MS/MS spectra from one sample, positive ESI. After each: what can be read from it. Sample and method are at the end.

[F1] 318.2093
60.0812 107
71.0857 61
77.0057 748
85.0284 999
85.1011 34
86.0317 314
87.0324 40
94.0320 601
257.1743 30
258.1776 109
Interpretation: Ion formula C16H32NO3S+; adduct and structure open. This scan alone may not settle the call. Observed at 269 s.
Peak formulas, by exact mass: 94.0320 = C2H8NOS+ | 85.0284 = C4H5O2+ | 77.0057 = C2H5OS+ | 71.0857 = C5H11+ | 60.0812 = C3H10N+

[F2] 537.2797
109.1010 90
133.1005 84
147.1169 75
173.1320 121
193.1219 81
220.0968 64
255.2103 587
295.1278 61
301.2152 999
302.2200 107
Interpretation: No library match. Tentative formulas, best first: C27H41N2O9+ (97% of fragment height). Fragments with one fitting formula: 173.1320 C13H17+, 147.1169 C11H15+, 133.1005 C10H13+, 109.1010 C8H13+. Observed at 262 s.

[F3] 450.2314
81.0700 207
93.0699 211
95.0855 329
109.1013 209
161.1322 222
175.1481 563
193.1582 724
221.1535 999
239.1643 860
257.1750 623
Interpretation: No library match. Tentative formulas, best first: C20H36NO10+ (100% of fragment height). Fragments with one fitting formula: 161.1322 C12H17+, 109.1013 C8H13+, 95.0855 C7H11+, 93.0699 C7H9+, 81.0700 C6H9+. Observed at 263 s.

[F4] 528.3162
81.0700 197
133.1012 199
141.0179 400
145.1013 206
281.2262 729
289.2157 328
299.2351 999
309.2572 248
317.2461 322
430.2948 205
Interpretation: Ion formula C27H46NO9+; adduct and structure open. Class: Steroids and steroid derivatives. Observed at 262 s.
Peak formulas, by exact mass: 430.2948 = C26H40NO4+ | 317.2461 = C21H33O2+ | 289.2157 = C19H29O2+ | 281.2262 = C21H29+ | 145.1013 = C11H13+ | 141.0179 = C6H5O4+ | 133.1012 = C10H13+ | 81.0700 = C6H9+

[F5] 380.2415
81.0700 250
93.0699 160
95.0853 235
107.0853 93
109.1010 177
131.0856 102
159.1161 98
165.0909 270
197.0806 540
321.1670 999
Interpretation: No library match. No formula scored well. Precursor loses C3H9N to 321.1670. Fragments with one fitting formula: 159.1161 C12H15+, 131.0856 C10H11+, 109.1010 C8H13+, 107.0853 C8H11+, 95.0853 C7H11+, 93.0699 C7H9+, 81.0700 C6H9+. Observed at 263 s.

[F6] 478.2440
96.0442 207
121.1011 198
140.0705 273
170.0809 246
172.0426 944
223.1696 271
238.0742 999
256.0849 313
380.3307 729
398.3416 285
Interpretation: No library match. No formula scored well. Fragments with one fitting formula: 170.0809 C8H12NO3+, 140.0705 C7H10NO2+, 121.1011 C9H13+, 96.0442 C5H6NO+. Observed at 255 s.

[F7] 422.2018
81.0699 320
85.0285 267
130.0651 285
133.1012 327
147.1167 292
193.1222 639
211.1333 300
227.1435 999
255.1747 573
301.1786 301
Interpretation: Best ion formula, uncertain: C18H32NO10+. Observed at 261 s.
Peak formulas, by exact mass: 227.1435 = C16H19O+ | 211.1333 = C12H19O3+ | 193.1222 = C12H17O2+ | 147.1167 = C11H15+ | 133.1012 = C10H13+ | 85.0285 = C4H5O2+ | 81.0699 = C6H9+

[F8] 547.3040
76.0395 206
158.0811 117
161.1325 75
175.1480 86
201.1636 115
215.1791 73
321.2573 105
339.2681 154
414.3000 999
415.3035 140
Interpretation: Ion formula C26H47N2O8S+; adduct and structure open. Observed at 269 s.

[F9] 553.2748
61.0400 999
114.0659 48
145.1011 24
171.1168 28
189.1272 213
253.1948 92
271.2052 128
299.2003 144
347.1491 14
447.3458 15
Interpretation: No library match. Tentative formulas, best first: C27H41N2O10+ (87% of fragment height). Observed at 267 s.

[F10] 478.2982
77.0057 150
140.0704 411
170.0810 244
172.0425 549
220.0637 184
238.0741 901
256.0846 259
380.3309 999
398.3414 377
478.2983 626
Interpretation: Best ion formula, uncertain: C27H44NO4S+. This scan alone may not settle the call. Observed at 254 s.
Peak formulas, by exact mass: 478.2983 = precursor | 398.3414 = C27H44NO+ | 380.3309 = C27H42N+ | 220.0637 = C8H14NO4S+ | 172.0425 = C7H10NO2S+ | 170.0810 = C8H12NO3+ | 140.0704 = C7H10NO2+ | 77.0057 = C2H5OS+

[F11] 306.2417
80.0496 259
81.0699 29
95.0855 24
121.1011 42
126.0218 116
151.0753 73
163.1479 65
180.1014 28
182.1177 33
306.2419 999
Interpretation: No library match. No formula scored well. Fragments with one fitting formula: 163.1479 C12H19+, 121.1011 C9H13+, 95.0855 C7H11+, 81.0699 C6H9+, 80.0496 C5H6N+. Observed at 265 s.

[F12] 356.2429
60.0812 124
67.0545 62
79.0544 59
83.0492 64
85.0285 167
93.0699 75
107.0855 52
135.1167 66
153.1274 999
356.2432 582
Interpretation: Likely formula C19H33NO5 ([M+H]+, ion C19H34NO5+). Observed at 257 s.
Peak formulas, by exact mass: 356.2432 = precursor | 153.1274 = C10H17O+ | 135.1167 = C10H15+ | 107.0855 = C8H11+ | 93.0699 = C7H9+ | 85.0285 = C4H5O2+ | 83.0492 = C5H7O+ | 79.0544 = C6H7+ | 67.0545 = C5H7+ | 60.0812 = C3H10N+

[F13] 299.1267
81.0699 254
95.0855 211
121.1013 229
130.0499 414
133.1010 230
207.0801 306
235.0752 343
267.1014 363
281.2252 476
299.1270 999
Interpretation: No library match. No formula scored well. Precursor loses CH4O to 267.1014. Fragments with one fitting formula: 133.1010 C10H13+, 121.1013 C9H13+, 95.0855 C7H11+, 81.0699 C6H9+. Observed at 259 s.

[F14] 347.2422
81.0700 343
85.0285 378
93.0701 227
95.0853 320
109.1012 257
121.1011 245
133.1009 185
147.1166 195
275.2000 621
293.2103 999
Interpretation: Likely formula C18H34O6 ([M+H]+, ion C18H35O6+). Class: Fatty Acyls. Observed at 258 s.
Peak formulas, by exact mass: 293.2103 = C18H29O3+ | 275.2000 = C18H27O2+ | 147.1166 = C11H15+ | 133.1009 = C10H13+ | 121.1011 = C9H13+ | 109.1012 = C8H13+ | 95.0853 = C7H11+ | 93.0701 = C7H9+ | 85.0285 = C4H5O2+ | 81.0700 = C6H9+
Ranked candidates for C18H34O6 [M+H]+: Phloionic acid, O=C(O)CCCCCCCC(O)C(O)CCCCCCCC(=O)O, p=30% | something else, p=70%

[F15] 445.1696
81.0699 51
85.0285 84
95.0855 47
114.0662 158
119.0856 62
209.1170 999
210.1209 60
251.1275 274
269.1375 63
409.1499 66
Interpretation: Likely formula C20H28O11 ([M+H]+, ion C20H29O11+). Observed at 272 s.
Peak formulas, by exact mass: 409.1499 = C20H25O9+ | 269.1375 = C14H21O5+ | 251.1275 = C14H19O4+ | 209.1170 = C12H17O3+ | 119.0856 = C9H11+ | 95.0855 = C7H11+ | 85.0285 = C4H5O2+ | 81.0699 = C6H9+
Ranked candidates for C20H28O11 [M+H]+: CCCCCc1oc(CCC(=O)OC2OC(C(=O)O)C(O)C(O)C2O)c(C(=O)O)c1C (in silico), p=11% | something else, p=89%

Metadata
Organism: Homo sapiens
Acquired on: Q Exactive
Method: C18 RP-UHPLC, positive mode, Q Exactive
Material: urine
Clinical group: type 1 diabetes, overweight
Dataset: IIN - Seed Urine Data
Repository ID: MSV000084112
